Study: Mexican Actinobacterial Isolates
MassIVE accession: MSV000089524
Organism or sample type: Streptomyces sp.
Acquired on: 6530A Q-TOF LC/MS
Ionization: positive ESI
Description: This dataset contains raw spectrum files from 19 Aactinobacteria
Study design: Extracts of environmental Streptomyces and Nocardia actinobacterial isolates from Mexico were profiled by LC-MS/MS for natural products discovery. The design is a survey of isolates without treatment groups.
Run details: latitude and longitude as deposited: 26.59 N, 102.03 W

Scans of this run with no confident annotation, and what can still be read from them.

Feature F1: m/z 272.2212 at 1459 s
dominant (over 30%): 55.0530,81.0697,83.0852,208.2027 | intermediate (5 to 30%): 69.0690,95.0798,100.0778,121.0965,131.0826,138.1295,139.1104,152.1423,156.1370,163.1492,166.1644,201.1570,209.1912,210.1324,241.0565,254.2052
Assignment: Tentative composition C15H30NO3+.

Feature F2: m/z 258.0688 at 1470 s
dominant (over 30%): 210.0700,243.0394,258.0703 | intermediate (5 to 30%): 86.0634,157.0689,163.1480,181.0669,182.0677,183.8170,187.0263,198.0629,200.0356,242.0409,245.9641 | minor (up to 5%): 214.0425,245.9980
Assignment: Ion formula C13H12N3OS+; adduct and structure open. This scan alone may not settle the call.

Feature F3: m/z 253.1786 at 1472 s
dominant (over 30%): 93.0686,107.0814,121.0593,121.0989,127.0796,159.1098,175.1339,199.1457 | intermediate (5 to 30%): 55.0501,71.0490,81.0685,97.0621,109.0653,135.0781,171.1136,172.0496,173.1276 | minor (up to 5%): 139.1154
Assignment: Ion formula C15H25O3+; adduct and structure open. This scan alone may not settle the call. Some main peaks are unassigned, so the spectrum may be mixed.

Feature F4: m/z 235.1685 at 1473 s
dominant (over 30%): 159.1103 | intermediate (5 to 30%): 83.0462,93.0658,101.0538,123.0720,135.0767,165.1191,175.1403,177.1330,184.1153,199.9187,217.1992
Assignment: Tentative composition C15H23O2+. This scan alone may not settle the call. Some main peaks are unassigned, so the spectrum may be mixed.

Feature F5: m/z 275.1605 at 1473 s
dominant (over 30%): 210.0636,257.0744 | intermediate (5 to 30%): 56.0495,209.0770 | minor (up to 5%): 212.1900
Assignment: Tentative composition C15H24NaO3+. Another ion of the same compound would help confirm this. Some main peaks are unassigned, so the spectrum may be mixed.

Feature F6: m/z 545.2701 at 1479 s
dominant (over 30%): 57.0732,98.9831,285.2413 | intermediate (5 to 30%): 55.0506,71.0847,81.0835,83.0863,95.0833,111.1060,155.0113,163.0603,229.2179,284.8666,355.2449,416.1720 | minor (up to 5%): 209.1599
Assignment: A weak lead: LPI 14:0, C23H45O12P, [M+H]+.
Peaks: 355.2449: C20H35O5+; 285.2413: C17H33O3+; 229.2179: C14H29O2+; 163.0603: C6H11O5+; 98.9831: H4O4P+; 83.0863: C6H11+; 71.0847: C5H11+

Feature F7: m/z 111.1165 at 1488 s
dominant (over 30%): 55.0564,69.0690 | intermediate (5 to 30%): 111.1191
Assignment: Ion formula C8H15+; adduct and structure open.
Peaks: 69.0690: C5H9+

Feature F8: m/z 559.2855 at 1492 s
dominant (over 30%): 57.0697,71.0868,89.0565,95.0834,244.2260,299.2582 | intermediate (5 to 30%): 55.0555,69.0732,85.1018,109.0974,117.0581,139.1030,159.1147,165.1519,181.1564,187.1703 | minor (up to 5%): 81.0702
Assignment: Likely formula C24H47O12P ([M+H]+, ion C24H48O12P+). Likely class: Glycerophospholipids. This scan alone may not settle the call.
Peaks: 299.2582: C18H35O3+; 187.1703: C11H23O2+; 181.1564: C12H21O+; 159.1147: C12H15+; 85.1018: C6H13+; 81.0702: C6H9+; 71.0868: C5H11+; 57.0697: C4H9+; 55.0555: C4H7+

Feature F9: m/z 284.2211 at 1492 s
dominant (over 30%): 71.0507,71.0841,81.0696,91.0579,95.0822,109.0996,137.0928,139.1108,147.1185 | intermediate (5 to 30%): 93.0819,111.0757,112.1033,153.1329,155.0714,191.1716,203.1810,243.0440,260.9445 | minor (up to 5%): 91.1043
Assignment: Tentative composition C16H30NO3+. This scan alone may not settle the call. Some main peaks are unassigned, so the spectrum may be mixed.

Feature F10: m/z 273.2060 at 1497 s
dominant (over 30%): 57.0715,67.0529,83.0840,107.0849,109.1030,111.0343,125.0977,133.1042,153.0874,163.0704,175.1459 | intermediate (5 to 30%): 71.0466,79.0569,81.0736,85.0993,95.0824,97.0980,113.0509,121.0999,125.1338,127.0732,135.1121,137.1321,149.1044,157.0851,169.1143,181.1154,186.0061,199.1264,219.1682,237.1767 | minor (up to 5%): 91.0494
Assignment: Tentative composition C15H29O4+.
Chance of each structure for C15H28O4 [M+H]+: 15-hydroxy-4-oxopentadecanoic acid, O=C(O)CCC(=O)CCCCCCCCCCCO 18%; other 82%
Peaks: 175.1459: C13H19+; 157.0851: C8H13O3+; 137.1321: C10H17+; 127.0732: C7H11O2+; 125.1338: C9H17+; 125.0977: C8H13O+; 121.0999: C9H13+; 107.0849: C8H11+; 85.0993: C6H13+; 83.0840: C6H11+; 67.0529: C5H7+; 57.0715: C4H9+

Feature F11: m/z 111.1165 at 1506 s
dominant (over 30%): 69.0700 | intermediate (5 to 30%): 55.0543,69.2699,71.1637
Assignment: Ion formula C8H15+; adduct and structure open.
Peaks: 69.0700: C5H9+; 55.0543: C4H7+

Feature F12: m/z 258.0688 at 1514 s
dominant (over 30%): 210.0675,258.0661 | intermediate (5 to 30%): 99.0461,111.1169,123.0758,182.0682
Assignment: Tentative composition C13H12N3OS+. Another ion of the same compound would help confirm this.

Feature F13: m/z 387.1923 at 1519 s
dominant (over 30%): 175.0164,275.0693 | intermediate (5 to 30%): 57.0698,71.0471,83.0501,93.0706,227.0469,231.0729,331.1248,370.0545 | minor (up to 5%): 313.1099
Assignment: Tentative composition C21H27N2O5+.
Peaks: 331.1248: C17H19N2O5+; 313.1099: C18H17O5+; 227.0469: C12H7N2O3+; 93.0706: C7H9+; 83.0501: C5H7O+; 57.0698: C4H9+

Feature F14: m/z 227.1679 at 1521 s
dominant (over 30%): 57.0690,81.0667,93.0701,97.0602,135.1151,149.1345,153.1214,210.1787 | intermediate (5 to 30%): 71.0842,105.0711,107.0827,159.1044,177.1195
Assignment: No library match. No formula scored well.

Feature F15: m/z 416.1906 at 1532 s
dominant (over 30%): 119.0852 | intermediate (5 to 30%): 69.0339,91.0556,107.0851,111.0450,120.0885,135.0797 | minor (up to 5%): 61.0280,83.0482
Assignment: Tentative composition C19H30NO9+. This spectrum alone may not be enough to confirm it.
Peaks: 135.0797: C9H11O+; 119.0852: C9H11+; 111.0450: C6H7O2+; 107.0851: C8H11+; 91.0556: C7H7+; 83.0482: C5H7O+; 69.0339: C4H5O+; 61.0280: C2H5O2+

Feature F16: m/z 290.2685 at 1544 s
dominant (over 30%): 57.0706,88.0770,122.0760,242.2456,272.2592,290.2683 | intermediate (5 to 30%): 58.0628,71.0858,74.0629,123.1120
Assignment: Tentatively N,N-bis(2-hydroxyethyl)dodecan-1-amine oxide, CCCCCCCCCCCC[N+]([O-])(CCO)CCO or a related isomer (C16H35NO3, [M+H]+).
Chance of each structure for C16H35NO3 [M+H]+: N,N-bis(2-hydroxyethyl)dodecan-1-amine oxide, CCCCCCCCCCCC[N+]([O-])(CCO)CCO 54%; other 46%
Peaks: 290.2683: precursor; 272.2592: C16H34NO2+; 242.2456: C15H32NO+; 88.0770: C4H10NO+; 71.0858: C5H11+; 57.0706: C4H9+
